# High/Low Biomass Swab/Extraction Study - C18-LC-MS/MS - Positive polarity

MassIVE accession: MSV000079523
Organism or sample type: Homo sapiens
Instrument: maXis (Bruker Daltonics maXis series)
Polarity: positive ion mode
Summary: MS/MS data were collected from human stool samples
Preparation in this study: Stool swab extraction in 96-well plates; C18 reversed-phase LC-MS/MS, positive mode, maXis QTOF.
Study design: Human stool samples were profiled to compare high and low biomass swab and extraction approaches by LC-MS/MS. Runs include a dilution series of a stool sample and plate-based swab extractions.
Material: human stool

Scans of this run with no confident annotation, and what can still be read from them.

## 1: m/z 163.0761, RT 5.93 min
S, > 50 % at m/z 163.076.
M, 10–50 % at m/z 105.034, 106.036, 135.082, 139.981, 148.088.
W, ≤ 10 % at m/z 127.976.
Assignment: Composition C10H11O2+; not identified further. A better scan would help confirm this.

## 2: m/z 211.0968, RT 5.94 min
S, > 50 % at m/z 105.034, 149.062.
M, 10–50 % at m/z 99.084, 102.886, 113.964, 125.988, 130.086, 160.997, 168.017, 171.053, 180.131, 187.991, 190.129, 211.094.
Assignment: Ion formula probably C11H15O4+. Much of the strong signal is not assigned to this ion.

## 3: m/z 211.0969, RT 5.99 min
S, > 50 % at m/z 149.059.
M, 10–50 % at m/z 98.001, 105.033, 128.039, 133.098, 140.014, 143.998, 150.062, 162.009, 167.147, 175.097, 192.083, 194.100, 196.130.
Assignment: Ion formula probably C11H15O4+. A better scan would help confirm this. Much of the strong signal is not assigned to this ion.

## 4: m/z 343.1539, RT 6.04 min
S, > 50 % at m/z 163.076 [C10H11O2+].
M, 10–50 % at m/z 105.034 [C7H5O+], 164.080.
W, ≤ 10 % at m/z 80.946, 162.018, 163.115, 165.082, 195.037, 249.067, 273.177, 280.103, 296.291, 319.108, 341.352.
Assignment: Tentatively Di(propylene glycol) dibenzoate, CC(COCC(C)OC(=O)c1ccccc1)OC(=O)c1ccccc1 (C20H22O5, [M+H]+). Likely class: Benzene and substituted derivatives. Confidence 0.54.
Ranked candidates for C20H22O5 [M+H]+: Di(propylene glycol) dibenzoate, CC(COCC(C)OC(=O)c1ccccc1)OC(=O)c1ccccc1: 0.54 | 3-(3-benzoyloxypropoxy)propyl benzoate, O=C(OCCCOCCCOC(=O)c1ccccc1)c1ccccc1: 0.08 | 2-(2-benzoyloxypropoxy)propyl benzoate, CC(COC(=O)c1ccccc1)OCC(C)OC(=O)c1ccccc1: 0.07 | none of these: 0.31

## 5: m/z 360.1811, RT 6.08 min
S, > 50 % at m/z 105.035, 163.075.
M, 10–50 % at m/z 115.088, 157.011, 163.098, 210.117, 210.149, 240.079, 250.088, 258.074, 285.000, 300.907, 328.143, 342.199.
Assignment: Ion formula probably C20H26NO5+. Much of the strong signal is not assigned to this ion.

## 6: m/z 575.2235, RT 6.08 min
S, > 50 % at m/z 261.110, 337.107, 365.135 [C20H22NaO5+].
M, 10–50 % at m/z 163.075 [C10H11O2+], 231.991, 232.155, 263.126, 279.063, 323.181, 338.111, 352.045, 366.192, 373.083, 541.680.
Assignment: Ion formula probably C31H36NaO9+. A better scan would help confirm this. Confidence 0.67.

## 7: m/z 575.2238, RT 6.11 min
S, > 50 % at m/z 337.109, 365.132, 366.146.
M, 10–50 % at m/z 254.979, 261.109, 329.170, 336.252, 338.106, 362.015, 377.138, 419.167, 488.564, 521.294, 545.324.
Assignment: Ion formula probably C31H36NaO9+. A better scan would help confirm this. Much of the strong signal is not assigned to this ion.

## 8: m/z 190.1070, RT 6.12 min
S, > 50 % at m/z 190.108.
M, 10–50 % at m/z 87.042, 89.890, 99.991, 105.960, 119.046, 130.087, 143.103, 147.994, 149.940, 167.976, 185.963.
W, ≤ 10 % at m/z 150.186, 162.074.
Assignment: Ion formula probably C8H16NO4+. A better scan would help confirm this. Much of the strong signal is not assigned to this ion.

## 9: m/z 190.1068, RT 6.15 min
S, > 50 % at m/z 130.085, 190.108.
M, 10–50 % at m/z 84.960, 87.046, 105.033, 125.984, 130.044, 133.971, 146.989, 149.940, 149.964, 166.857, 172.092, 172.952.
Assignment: Ion formula probably C8H16NO4+. A better scan would help confirm this.

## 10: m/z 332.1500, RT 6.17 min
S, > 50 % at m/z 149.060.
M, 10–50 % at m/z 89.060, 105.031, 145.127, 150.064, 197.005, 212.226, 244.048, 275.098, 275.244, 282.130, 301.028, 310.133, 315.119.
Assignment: Ion formula probably C18H22NO5+. Much of the strong signal is not assigned to this ion.

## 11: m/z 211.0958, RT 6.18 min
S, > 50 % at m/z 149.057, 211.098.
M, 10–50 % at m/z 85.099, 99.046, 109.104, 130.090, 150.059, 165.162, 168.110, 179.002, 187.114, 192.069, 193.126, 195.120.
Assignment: Ion formula probably C11H15O4+. A better scan would help confirm this. Much of the strong signal is not assigned to this ion.

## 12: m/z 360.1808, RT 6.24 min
S, > 50 % at m/z 163.076 [C10H11O2+].
M, 10–50 % at m/z 105.033 [C7H5O+], 164.079.
W, ≤ 10 % at m/z 106.038, 106.120, 177.020, 319.167, 343.146.
Assignment: Ion formula probably C20H26NO5+. A better scan would help confirm this. Confidence 0.88.

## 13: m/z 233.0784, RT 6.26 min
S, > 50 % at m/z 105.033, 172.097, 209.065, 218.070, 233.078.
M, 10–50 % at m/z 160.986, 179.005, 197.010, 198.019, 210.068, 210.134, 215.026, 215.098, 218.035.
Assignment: Ion formula probably C11H14NaO4+. Another ion of the same compound would help confirm this. Much of the strong signal is not assigned to this ion.

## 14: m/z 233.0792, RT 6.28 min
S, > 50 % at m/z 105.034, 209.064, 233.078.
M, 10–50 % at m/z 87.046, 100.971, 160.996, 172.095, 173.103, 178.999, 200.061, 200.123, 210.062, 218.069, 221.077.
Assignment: Ion formula probably C11H14NaO4+. Another ion of the same compound would help confirm this. Much of the strong signal is not assigned to this ion.

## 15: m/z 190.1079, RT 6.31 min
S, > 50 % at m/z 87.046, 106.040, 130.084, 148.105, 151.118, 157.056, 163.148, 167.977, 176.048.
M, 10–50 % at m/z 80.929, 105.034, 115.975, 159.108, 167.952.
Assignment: Small ions: 87.046 C4H7O2+. No confident formula. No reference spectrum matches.

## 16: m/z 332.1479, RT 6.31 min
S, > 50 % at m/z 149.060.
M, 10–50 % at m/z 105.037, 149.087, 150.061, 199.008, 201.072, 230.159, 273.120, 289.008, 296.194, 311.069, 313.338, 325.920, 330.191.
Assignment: Ion formula probably C18H22NO5+. A better scan would help confirm this. Much of the strong signal is not assigned to this ion.

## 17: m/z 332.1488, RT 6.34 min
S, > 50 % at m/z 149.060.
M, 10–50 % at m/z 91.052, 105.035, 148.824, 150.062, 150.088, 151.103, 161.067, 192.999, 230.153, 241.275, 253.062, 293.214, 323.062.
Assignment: Ion formula probably C18H22NO5+. A better scan would help confirm this.

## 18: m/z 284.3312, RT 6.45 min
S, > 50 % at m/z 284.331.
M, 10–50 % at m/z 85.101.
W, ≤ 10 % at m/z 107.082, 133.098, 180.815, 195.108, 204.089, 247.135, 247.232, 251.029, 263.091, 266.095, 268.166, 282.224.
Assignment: Ion formula probably C19H42N+.

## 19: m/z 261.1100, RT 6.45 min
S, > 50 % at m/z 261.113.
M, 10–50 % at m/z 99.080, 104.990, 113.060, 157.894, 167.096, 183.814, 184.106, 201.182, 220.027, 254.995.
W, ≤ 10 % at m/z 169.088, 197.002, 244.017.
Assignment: Ion formula probably C13H18NaO4+. Another ion of the same compound would help confirm this.

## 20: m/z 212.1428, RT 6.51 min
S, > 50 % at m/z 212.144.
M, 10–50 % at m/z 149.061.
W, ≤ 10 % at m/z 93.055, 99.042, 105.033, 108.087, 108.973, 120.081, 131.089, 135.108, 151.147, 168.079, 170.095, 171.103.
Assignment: Ion formula probably C15H18N+. A better scan would help confirm this.

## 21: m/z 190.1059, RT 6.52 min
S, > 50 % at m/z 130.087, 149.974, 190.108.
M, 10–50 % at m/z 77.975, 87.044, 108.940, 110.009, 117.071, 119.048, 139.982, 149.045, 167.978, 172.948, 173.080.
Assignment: Ion formula probably C8H16NO4+. A better scan would help confirm this. Much of the strong signal is not assigned to this ion.

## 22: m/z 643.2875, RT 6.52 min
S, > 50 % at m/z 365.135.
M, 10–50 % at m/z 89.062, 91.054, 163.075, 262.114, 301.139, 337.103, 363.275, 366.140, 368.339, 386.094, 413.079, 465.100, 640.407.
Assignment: Small ions: 91.054 C7H7+. Formula candidates: C29H49NaO12P+ (score 0.10, explains 72%). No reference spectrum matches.

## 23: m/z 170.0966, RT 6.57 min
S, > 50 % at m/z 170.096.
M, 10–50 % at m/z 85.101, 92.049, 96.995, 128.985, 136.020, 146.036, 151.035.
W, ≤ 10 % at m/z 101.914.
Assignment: Ion formula probably C12H12N+. Possibly formed in the source. Much of the strong signal is not assigned to this ion.

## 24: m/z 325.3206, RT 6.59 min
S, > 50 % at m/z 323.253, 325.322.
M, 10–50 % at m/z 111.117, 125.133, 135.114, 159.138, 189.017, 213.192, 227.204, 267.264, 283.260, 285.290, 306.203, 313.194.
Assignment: Small ions: 125.133 C9H17+, 111.117 C8H15+. No confident formula. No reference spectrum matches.

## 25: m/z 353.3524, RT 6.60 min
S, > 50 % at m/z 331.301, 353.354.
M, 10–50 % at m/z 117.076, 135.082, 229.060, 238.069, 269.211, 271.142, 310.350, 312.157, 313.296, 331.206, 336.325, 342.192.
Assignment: Precursor loses NH3 to 336.325. No confident formula. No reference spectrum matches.

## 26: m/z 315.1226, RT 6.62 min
S, > 50 % at m/z 149.060 [C9H9O2+].
M, 10–50 % at m/z 105.032 [C7H5O+], 150.064.
W, ≤ 10 % at m/z 96.095, 115.073, 146.886, 188.930, 219.090, 229.105, 231.150, 247.110, 255.090, 274.947, 289.177.
Assignment: Tentatively Diethylene glycol dibenzoate, O=C(OCCOCCOC(=O)c1ccccc1)c1ccccc1 or a related isomer (C18H18O5, [M+H]+). Confidence 0.57.
Ranked candidates for C18H18O5 [M+H]+: Diethylene glycol dibenzoate, O=C(OCCOCCOC(=O)c1ccccc1)c1ccccc1: 0.43 | none of these: 0.57

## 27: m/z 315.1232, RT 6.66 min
S, > 50 % at m/z 149.060 [C9H9O2+ (piece *CCOC(=O)c1ccccc1)].
M, 10–50 % at m/z 105.034 [C7H5O+ benzoyl], 131.017, 150.063, 151.028, 211.139, 230.954, 257.146, 303.683.
W, ≤ 10 % at m/z 172.093, 180.920, 223.173, 252.247, 296.232.
Assignment: Likely Diethylene glycol dibenzoate, O=C(OCCOCCOC(=O)c1ccccc1)c1ccccc1 (C18H18O5, [M+H]+). Confidence 0.83.
Ranked candidates for C18H18O5 [M+H]+: Diethylene glycol dibenzoate, O=C(OCCOCCOC(=O)c1ccccc1)c1ccccc1: 0.83 | none of these: 0.17

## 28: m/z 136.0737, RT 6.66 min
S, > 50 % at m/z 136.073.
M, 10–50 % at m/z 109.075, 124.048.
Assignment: Ion formula probably C6H11NNaO+. A better scan would help confirm this.

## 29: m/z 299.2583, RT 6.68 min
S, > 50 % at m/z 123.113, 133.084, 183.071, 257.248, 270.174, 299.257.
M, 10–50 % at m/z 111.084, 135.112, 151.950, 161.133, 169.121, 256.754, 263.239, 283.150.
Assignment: Ion formula probably C18H35O3+. Much of the strong signal is not assigned to this ion.
